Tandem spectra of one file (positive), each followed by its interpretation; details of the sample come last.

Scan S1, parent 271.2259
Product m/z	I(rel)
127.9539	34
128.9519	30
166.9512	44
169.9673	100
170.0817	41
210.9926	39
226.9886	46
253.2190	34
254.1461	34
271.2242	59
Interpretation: No formula scored well. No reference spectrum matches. Retention time: 11.6 min.

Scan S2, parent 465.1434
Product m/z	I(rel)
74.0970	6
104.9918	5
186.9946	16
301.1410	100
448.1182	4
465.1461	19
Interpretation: By mass alone: 74.0970 C4H12N+. Ranked ion formulas (unconfirmed): C23H26KN2O6+, score 0.08. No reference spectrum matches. Retention time: 12.5 min.

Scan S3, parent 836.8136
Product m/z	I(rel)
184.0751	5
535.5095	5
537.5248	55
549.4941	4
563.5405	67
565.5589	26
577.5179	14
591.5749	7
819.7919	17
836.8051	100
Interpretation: Best ion formula, uncertain: C53H106NO5+. Retention time: 11.0 min.
Assigned peaks: 836.8051 precursor | 563.5405 C37H71O3+ | 537.5248 C35H69O3+ | 535.5095 C35H67O3+

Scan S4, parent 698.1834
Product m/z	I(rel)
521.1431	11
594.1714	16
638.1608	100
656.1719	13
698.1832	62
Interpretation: Losses from the precursor: C2H2O to 656.1719, C2H4O2 to 638.1608. Ranked ion formulas (unconfirmed): C44H28NO8+, score 0.08. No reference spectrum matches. Retention time: 12.1 min.

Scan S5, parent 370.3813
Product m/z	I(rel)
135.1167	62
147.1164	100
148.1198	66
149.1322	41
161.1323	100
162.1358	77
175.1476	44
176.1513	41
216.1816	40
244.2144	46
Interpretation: By mass alone: 161.1323 C12H17+, 149.1322 C11H17+, 147.1164 C11H15+, 135.1167 C10H15+. No formula scored well. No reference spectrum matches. Retention time: 10.7 min.

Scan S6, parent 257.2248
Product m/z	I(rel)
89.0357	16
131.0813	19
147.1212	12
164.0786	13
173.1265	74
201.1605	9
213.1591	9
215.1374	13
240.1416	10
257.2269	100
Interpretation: Losses from the precursor: C4H8 to 201.1605. No formula scored well. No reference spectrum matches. Retention time: 10.8 min.

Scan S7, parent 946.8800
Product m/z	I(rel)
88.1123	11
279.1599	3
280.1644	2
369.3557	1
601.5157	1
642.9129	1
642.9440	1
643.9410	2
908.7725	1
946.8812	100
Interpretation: Best ion formula, uncertain: C60H116NO6+. Confidence 0.64. Retention time: 10.7 min.
Assigned peaks: 946.8812 precursor | 279.1599 C16H23O4+

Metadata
Sample origin: Mus musculus
Sample: time: 24 weeks of age; treatment: high-fat diet plus streptozotocin; material: plasma; strain: C57BL/6
Data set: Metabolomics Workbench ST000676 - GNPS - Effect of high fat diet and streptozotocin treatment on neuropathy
